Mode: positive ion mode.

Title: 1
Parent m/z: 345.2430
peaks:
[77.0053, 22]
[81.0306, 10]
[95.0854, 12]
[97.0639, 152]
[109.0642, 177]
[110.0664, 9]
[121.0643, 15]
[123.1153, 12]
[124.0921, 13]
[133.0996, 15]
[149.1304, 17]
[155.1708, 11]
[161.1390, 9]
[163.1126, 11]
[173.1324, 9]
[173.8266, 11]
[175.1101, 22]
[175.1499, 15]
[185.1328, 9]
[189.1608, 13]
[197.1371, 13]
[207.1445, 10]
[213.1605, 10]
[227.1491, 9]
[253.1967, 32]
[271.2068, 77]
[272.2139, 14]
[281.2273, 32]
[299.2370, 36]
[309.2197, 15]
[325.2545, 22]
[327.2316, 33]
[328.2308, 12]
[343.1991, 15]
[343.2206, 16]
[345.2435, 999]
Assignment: [M+H]+ of C22H32O3; best candidate, uncertain: 3-oxo-23,24-bisnor-4-cholenoate, CC(C(=O)O)C1CCC2C3CCC4=CC(=O)CCC4(C)C3CCC12C. Likely class: Steroids and steroid derivatives. (p = 0.52). Observed at 5.3 min.
Peak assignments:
  95.0854: C7H11+
  97.0639: C6H9O+
  109.0642: C7H9O+
  121.0643: C8H9O+
  173.1324: C13H17+
  175.1101: C12H15O+
  185.1328: C14H17+
  281.2273: C21H29+
  299.2370: C21H31O+
  309.2197: C22H29O+
  327.2316: C22H31O2+
  345.2435: C22H33O3+ (precursor)
Candidates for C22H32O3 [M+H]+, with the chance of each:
  3-oxo-23,24-bisnor-4-cholenoate, CC(C(=O)O)C1CCC2C3CCC4=CC(=O)CCC4(C)C3CCC12C 52%
  CC(O)(C=O)C1CCC2C3CCC4=CC(=O)CCC4(C)C3CCC21C 6%
  Testosterone propionate, CCC(=O)OC1CCC2C3CC=C4CC(=O)CCC4(C)C3CCC12C 4%
  not listed 38%

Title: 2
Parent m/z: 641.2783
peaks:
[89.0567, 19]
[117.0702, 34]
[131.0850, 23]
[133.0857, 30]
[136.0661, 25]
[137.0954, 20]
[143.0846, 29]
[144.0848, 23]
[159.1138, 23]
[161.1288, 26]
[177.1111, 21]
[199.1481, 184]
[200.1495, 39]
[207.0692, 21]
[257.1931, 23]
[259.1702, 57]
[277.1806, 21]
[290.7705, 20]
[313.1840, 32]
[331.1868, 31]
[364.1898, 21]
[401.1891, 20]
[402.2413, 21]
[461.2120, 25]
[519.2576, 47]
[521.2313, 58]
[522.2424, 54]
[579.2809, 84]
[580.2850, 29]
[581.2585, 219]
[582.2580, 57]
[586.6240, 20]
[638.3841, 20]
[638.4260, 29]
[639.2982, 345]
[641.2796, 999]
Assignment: Mass differences fit C2H4O2 to 581.2585. Fragments with one fitting formula: 143.0846 C11H11+, 131.0850 C10H11+, 117.0702 C9H9+. Observed at 5.2 min.

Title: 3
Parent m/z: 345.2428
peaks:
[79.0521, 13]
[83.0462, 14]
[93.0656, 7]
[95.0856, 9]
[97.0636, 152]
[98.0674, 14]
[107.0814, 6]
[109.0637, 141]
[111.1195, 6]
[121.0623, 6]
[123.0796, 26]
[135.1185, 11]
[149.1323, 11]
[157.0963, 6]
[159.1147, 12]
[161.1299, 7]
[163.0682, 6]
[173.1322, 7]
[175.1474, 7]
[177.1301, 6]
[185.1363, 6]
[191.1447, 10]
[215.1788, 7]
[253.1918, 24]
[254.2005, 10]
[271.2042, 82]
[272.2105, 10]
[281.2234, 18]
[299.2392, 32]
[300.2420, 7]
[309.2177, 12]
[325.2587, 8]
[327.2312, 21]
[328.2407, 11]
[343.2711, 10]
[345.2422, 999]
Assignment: [M+H]+ of C22H32O3; best candidate, uncertain: 3-oxo-23,24-bisnor-4-cholenoate, CC(C(=O)O)C1CCC2C3CCC4=CC(=O)CCC4(C)C3CCC12C. Likely class: Steroids and steroid derivatives. (p = 0.55). Observed at 5.3 min.
Peak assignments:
  95.0856: C7H11+
  97.0636: C6H9O+
  109.0637: C7H9O+
  123.0796: C8H11O+
  149.1323: C11H17+
  173.1322: C13H17+
  175.1474: C13H19+
  215.1788: C16H23+
  271.2042: C19H27O+
  327.2312: C22H31O2+
  345.2422: C22H33O3+ (precursor)
Candidates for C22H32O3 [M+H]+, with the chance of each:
  3-oxo-23,24-bisnor-4-cholenoate, CC(C(=O)O)C1CCC2C3CCC4=CC(=O)CCC4(C)C3CCC12C 55%
  CC(O)(C=O)C1CCC2C3CCC4=CC(=O)CCC4(C)C3CCC21C 6%
  Testosterone propionate, CCC(=O)OC1CCC2C3CC=C4CC(=O)CCC4(C)C3CCC12C 4%
  not listed 35%

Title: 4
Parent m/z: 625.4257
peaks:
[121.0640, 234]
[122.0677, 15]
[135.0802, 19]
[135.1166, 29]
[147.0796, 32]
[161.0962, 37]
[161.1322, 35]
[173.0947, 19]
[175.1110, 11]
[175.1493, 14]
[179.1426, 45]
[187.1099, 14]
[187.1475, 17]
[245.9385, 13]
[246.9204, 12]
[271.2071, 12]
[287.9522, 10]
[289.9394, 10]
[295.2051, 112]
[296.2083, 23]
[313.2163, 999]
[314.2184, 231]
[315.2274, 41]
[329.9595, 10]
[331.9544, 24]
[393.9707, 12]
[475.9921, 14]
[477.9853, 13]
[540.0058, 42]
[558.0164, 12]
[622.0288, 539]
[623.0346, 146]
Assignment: Ion formula probably C42H57O4+. This ion alone may not settle the call. (p = 0.62). Observed at 5.2 min.
Peak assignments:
  121.0640: C8H9O+
  179.1426: C12H19O+
  295.2051: C21H27O+
  313.2163: C21H29O2+

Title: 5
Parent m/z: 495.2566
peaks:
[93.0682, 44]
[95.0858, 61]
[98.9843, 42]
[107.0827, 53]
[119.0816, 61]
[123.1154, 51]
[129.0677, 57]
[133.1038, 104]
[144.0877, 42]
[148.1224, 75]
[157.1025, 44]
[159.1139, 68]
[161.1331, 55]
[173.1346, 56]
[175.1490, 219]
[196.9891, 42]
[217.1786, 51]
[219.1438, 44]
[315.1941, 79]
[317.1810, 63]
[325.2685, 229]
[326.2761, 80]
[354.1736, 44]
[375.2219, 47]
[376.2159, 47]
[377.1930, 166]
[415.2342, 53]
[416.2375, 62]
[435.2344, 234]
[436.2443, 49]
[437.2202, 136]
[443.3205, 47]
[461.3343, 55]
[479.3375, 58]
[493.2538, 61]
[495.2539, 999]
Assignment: Ion formula probably C24H40NaO9+. A better scan would help confirm this. Observed at 5.3 min.

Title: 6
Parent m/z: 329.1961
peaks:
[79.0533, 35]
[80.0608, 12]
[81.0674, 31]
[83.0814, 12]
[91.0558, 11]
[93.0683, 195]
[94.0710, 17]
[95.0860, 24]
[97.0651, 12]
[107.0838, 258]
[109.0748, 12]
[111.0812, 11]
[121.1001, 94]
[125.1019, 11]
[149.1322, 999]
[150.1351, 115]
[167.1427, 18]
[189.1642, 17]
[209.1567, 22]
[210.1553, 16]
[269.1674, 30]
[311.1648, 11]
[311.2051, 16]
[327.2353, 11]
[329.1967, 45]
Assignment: Ion C17H29O6+, likely [M+H]+ of C17H28O6; structure open. A better scan would help confirm this. (p = 0.73). Observed at 5.2 min.
Peak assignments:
  121.1001: C9H13+
  149.1322: C11H17+
  329.1967: C17H29O6+ (precursor)

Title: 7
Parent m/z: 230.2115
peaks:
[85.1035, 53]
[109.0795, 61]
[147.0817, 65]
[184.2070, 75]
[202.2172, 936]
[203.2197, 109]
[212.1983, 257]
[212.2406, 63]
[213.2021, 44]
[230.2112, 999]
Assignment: Ion C13H28NO2+, likely [M+H]+ of C13H27NO2; structure open. A better scan would help confirm this. (p = 0.87). Observed at 5.1 min.
Peak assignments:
  202.2172: C12H28NO+
  230.2112: C13H28NO2+ (precursor)

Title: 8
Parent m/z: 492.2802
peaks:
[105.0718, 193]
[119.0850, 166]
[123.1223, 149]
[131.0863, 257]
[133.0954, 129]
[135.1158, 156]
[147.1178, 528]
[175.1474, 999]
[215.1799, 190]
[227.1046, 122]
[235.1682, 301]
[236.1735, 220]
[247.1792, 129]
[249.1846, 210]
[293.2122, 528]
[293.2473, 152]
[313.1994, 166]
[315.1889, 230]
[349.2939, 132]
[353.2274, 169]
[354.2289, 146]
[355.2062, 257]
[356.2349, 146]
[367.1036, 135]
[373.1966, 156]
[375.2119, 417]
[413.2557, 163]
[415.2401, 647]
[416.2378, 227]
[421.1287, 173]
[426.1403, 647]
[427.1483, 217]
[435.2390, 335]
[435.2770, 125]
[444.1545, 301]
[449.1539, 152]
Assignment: The ion is C23H42NO10+. A better scan would help confirm this. Observed at 5.3 min.

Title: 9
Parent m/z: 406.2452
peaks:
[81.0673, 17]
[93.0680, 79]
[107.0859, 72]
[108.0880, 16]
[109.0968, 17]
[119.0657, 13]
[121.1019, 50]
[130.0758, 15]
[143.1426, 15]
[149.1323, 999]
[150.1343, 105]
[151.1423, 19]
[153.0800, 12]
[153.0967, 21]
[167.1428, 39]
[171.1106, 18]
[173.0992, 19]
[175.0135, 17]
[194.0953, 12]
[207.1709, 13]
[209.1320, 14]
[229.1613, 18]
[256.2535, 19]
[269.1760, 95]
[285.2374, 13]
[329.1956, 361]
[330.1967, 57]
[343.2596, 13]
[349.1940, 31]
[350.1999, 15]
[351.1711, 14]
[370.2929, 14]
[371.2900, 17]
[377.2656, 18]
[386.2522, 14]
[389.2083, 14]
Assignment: Ion formula probably C19H36NO8+. A better scan would help confirm this. (p = 0.89). Observed at 5.2 min.
Peak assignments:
  107.0859: C8H11+
  149.1323: C11H17+
  329.1956: C17H29O6+

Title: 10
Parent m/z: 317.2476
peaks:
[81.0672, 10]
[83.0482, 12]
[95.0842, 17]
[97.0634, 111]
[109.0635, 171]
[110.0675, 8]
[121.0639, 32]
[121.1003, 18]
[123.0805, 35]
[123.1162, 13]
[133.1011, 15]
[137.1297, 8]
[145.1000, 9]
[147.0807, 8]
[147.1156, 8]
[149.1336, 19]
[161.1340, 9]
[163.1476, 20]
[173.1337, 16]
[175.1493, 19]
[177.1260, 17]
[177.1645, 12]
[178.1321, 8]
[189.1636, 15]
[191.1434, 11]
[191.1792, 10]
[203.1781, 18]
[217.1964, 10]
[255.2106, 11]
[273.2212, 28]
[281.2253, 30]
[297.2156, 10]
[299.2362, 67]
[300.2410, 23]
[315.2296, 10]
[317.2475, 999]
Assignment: [M+H]+ of C21H32O2; best candidate, uncertain: 20-hydroxypregn-4-en-3-one, CC(O)C1CCC2C3CCC4=CC(=O)CCC4(C)C3CCC12C. Likely class: Steroids and steroid derivatives. (p = 0.54). Observed at 5.2 min.
Peak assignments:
  83.0482: C5H7O+
  95.0842: C7H11+
  109.0635: C7H9O+
  121.0639: C8H9O+
  121.1003: C9H13+
  123.0805: C8H11O+
  123.1162: C9H15+
  133.1011: C10H13+
  145.1000: C11H13+
  147.0807: C10H11O+
  147.1156: C11H15+
  163.1476: C12H19+
  177.1260: C12H17O+
  189.1636: C14H21+
  191.1434: C13H19O+
  191.1792: C14H23+
  203.1781: C15H23+
  255.2106: C19H27+
  273.2212: C19H29O+
  281.2253: C21H29+
  299.2362: C21H31O+
  317.2475: C21H33O2+ (precursor)
Candidates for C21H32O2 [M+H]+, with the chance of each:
  20-hydroxypregn-4-en-3-one, CC(O)C1CCC2C3CCC4=CC(=O)CCC4(C)C3CCC12C 54%
  Calusterone, CC1CC2=CC(=O)CCC2(C)C2CCC3(C)C(CCC3(C)O)C12 7%
  CC1CC2=CC(=O)CCC2(C)C2CCC3(C)C(O)CCC3C12C 4%
  not listed 35%

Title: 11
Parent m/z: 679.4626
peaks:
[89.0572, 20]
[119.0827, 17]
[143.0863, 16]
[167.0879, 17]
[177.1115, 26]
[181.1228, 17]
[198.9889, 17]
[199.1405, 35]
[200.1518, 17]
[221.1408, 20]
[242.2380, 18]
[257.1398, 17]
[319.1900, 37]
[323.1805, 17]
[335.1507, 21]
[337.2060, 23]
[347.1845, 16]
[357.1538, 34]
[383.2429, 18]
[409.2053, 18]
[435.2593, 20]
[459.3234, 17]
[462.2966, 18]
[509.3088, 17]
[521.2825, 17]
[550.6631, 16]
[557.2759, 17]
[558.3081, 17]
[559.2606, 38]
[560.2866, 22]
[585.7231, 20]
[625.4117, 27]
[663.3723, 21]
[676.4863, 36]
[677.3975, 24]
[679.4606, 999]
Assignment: Ion formula probably C33H68NaO12+. This ion alone may not settle the call. Observed at 5.2 min.

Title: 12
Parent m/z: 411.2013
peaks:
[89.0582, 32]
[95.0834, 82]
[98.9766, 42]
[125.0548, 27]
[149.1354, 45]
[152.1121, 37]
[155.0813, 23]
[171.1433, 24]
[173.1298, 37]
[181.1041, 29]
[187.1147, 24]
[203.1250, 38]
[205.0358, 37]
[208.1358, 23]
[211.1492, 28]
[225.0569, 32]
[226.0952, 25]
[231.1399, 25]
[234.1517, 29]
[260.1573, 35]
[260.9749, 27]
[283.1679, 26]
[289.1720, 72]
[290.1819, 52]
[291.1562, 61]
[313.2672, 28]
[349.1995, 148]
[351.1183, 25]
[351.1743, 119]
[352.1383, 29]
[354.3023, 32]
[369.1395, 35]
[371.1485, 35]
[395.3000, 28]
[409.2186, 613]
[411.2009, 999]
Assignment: The ion is C19H32NaO8+. A better scan would help confirm this. Observed at 5.1 min.

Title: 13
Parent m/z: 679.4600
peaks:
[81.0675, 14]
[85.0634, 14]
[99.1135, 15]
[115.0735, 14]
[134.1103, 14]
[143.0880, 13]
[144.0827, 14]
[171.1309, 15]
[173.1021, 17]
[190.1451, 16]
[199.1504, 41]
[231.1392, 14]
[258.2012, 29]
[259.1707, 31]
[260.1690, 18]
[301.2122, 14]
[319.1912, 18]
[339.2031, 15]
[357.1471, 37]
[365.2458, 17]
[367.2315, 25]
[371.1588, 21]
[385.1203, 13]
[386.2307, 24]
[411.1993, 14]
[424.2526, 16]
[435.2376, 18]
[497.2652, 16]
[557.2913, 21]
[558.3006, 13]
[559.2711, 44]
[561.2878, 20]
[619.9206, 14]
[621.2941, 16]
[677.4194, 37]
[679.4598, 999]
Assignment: Ion formula probably C33H68NaO12+. This ion alone may not settle the call. Observed at 5.3 min.

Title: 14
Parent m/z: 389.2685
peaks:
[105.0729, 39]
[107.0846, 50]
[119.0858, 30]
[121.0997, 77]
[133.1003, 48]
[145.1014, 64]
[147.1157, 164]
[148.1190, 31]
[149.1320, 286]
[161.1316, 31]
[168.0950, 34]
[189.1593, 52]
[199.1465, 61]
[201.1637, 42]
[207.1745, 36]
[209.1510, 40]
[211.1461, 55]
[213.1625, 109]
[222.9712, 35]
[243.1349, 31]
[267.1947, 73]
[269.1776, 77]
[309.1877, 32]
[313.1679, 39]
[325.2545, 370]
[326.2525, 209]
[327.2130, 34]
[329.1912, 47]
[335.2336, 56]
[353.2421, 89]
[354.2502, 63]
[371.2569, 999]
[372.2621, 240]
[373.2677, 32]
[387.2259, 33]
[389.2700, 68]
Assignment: The ion is C24H37O4+. A better scan would help confirm this. (p = 0.97). Observed at 5.1 min.
Peak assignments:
  107.0846: C8H11+
  133.1003: C10H13+
  145.1014: C11H13+
  147.1157: C11H15+
  149.1320: C11H17+
  199.1465: C15H19+
  201.1637: C15H21+
  213.1625: C16H21+
  267.1947: C16H27O3+
  371.2569: C24H35O3+
  389.2700: C24H37O4+ (precursor)
Candidates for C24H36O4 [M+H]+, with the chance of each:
  3,12-Diketocholanic acid, CC(CCC(=O)O)C1CCC2C3CCC4CC(=O)CCC4(C)C3CC(=O)C12C 10%
  3,11-Dioxo-5beta-cholan-24-oic Acid, CC(CCC(=O)O)C1CCC2C3CCC4CC(=O)CCC4(C)C3C(=O)CC12C 4%
  not listed 86%

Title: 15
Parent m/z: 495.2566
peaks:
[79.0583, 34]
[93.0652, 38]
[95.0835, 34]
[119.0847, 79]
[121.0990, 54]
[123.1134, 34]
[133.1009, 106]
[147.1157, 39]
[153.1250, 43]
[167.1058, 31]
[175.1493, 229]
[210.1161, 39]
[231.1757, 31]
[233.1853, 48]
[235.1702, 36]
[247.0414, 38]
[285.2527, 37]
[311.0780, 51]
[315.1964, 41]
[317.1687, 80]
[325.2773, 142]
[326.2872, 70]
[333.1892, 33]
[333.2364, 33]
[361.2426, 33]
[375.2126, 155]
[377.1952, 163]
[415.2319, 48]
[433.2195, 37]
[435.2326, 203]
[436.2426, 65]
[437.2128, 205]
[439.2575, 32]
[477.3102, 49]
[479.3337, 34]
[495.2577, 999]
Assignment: Ion formula probably C24H40NaO9+. (p = 0.51). Observed at 5.3 min.
Peak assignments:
  119.0847: C9H11+
  133.1009: C10H13+
  147.1157: C11H15+
  153.1250: C8H18NaO+
  167.1058: C10H15O2+
  247.0414: C7H12NaO8+
  375.2126: C20H32NaO5+
  377.1952: C21H29O6+
  415.2319: C21H35O8+
  435.2326: C22H36NaO7+
  437.2128: C21H34NaO8+
  495.2577: C24H40NaO9+ (precursor)

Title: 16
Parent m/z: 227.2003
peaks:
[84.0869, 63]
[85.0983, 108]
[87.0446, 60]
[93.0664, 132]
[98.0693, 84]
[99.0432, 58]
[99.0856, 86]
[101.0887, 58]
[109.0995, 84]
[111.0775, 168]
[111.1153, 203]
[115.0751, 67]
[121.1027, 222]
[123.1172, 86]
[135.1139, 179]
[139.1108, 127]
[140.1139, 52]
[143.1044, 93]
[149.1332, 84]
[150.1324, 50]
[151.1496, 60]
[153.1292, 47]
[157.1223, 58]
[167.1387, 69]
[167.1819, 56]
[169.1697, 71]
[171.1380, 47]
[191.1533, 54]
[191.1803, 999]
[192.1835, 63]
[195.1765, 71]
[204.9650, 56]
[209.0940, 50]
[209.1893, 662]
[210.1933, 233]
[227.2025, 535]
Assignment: Mass differences fit H2O to 209.1893. Fragments with one fitting formula: 169.1697 C10H21N2+, 157.1223 C9H17O2+, 123.1172 C9H15+, 87.0446 C4H7O2+. Observed at 5.3 min.

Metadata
Species: Homo sapiens
Acquired on: maXis
Study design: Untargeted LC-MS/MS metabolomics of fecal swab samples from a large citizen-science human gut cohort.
Material: feces
Clinical group: unhealthy (not otherwise specified)
Extract: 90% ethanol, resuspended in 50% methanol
Title: AmericanGut3K dataset
Tags: Fecal
